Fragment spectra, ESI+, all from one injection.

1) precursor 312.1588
strong (>30%): 227.0703 [C14H11O3+ (*C(=O)C=CC=CC=Cc1ccc2c(c1)OCO2)] 169.0648 [C12H9O+] 112.0756 [C6H10NO+ (*C(=O)N1CCCCC1)]
medium (5-30%): 312.1600 [C19H22NO3+ (precursor)] 228.0735 199.0754 [C13H11O2+ (*C=CC=CC=Cc1ccc2c(c1)OCO2)] 197.0589 [C13H9O2+] 141.0695 [C11H9+] 131.0491 [C9H7O+] 84.0808 [C5H10N+ tetrahydropyridinium (piperidine type)] 69.0701 [C5H9+]
weak (<5%): 164.1071 [C10H14NO+ (*C=CC=CC(=O)N1CCCCC1)] 161.0601 [C10H9O2+] 138.0911 95.0856 86.0965 [C5H12N+ (*N1CCCCC1)]
Interpretation: [M+H]+ of C19H21NO3, probably Piperettine, O=C(C=CC=CC=Cc1ccc2c(c1)OCO2)N1CCCCC1. Estimated probability 0.72. Retention time: 5.9 min.
Structure candidates for C19H21NO3 [M+H]+, most likely first: Piperettine, O=C(C=CC=CC=Cc1ccc2c(c1)OCO2)N1CCCCC1, p=72%; none of these, p=28%

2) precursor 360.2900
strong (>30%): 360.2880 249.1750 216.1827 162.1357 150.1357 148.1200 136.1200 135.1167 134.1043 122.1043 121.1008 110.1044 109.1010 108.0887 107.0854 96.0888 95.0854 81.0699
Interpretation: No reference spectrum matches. Formula candidates: C23H38NO2+ (42% of fragment height). Low-mass fragments fit 135.1167 C10H15+, 121.1008 C9H13+, 109.1010 C8H13+, 107.0854 C8H11+, 95.0854 C7H11+, 81.0699 C6H9+. Retention time: 5.7 min.

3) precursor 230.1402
strong (>30%): 230.1397 [C12H16N5+ (precursor)]
medium (5-30%): 148.0867 [C8H10N3+ (C4H6N2 lost)]
weak (<5%): 197.8195 159.1165 117.9521 84.9596
Interpretation: Ion formula probably C12H16N5+. A better scan would help confirm this. Estimated probability 0.82. Retention time: 5.9 min.
Structure candidates for C12H15N5 [M+H]+, most likely first: Cc1cc(Nc2cc(C)nc(C)n2)nc(C)n1, p=25%; Cc1cc(Nc2nc(C)cc(C)n2)nc(C)n1 (in silico), p=3%; none of these, p=72%

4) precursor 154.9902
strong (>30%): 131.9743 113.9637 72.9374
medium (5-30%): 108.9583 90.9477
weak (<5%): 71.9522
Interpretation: Reads as inorganic or metal-containing ion. Estimated probability 0.80. Retention time: 5.6 min.

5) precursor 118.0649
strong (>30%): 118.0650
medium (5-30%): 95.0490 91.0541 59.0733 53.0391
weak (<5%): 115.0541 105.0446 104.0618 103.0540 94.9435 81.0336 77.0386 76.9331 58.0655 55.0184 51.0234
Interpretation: Ion formula probably C8H8N+. Retention time: 5.8 min.

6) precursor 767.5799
strong (>30%): 357.2787 [C24H37O2+]
medium (5-30%): 358.2823 339.2681 [C24H35O+] 321.2569 [C24H33+] 247.1688 [C16H23O2+] 243.2106 [C18H27+] 221.1535 [C14H21O2+] 215.1794 [C16H23+] 195.1377 [C12H19O2+] 175.1478 [C13H19+] 161.1325 [C12H17+] 149.1324 [C11H17+] 147.1167 [C11H15+] 135.1168 [C10H15+] 121.1010 [C9H13+] 109.1011 [C8H13+] 95.0855 [C7H11+] 81.0700 [C6H9+]
Interpretation: [M+H]+ of C48H78O7; a weak lead is CC(CCC(=O)OC1CCC2(C)C(CCC3C2CC(O)C2(C)C(C(C)CCC(=O)O)CCC32)C1)C1CCC2C3CCC4CC(O)CCC4(C)C3CC(O)C12C or something close to it. Class: Steroids and steroid derivatives. Estimated probability 0.51. Retention time: 5.7 min.

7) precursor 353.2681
strong (>30%): 261.2210 [C18H29O+ (C3H8O3 lost)] 243.2101 [C18H27+] 149.1320 [C11H17+] 135.1166 [C10H15+] 131.0855 [C10H11+] 121.1012 [C9H13+] 109.1010 [C8H13+] 107.0853 [C8H11+] 95.0855 [C7H11+] 93.0698 [C7H9+] 81.0700 [C6H9+] 67.0545 [C5H7+]
medium (5-30%): 173.1324 [C13H17+] 163.1478 [C12H19+] 159.1168 [C12H15+] 145.1010 [C11H13+] 133.1012 [C10H13+] 79.0544 [C6H7+]
Interpretation: A weak lead: MG 18:3, C21H36O4, [M+H]+. Estimated probability 0.57. Retention time: 5.9 min.

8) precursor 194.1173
strong (>30%): 194.1171 [C11H16NO2+ (precursor)] 135.0439 [C8H7O2+ (C3H9N lost)]
medium (5-30%): 58.0655 [C3H8N+]
weak (<5%): 148.9768 142.8555 136.0473 135.1165 111.9682 107.0490 [C7H7O+ (C4H9NO lost)] 95.0857 81.0699 71.9520
Interpretation: C11H16NO2+; most likely C11H16NO2 as [M]+. No structure assigned. Estimated probability 0.87. Retention time: 5.9 min.
Structure candidates for C11H16NO2 [M]+, most likely first: (4-carboxyphenyl)methyl-trimethylazanium, C[N+](C)(C)Cc1ccc(C(=O)O)cc1, p=53%; (3-carboxyphenyl)methyl-trimethylazanium, C[N+](C)(C)Cc1cccc(C(=O)O)c1, p=6%; none of these, p=41%

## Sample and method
Organism or sample type: Homo sapiens
Instrument: Q Exactive
Method: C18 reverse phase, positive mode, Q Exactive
Time: visit 1
Treatment: sleep restriction/sleep loss
Extract: ethanol-water (9:1)
Material: stool
Data set: ONR Primary - Stool
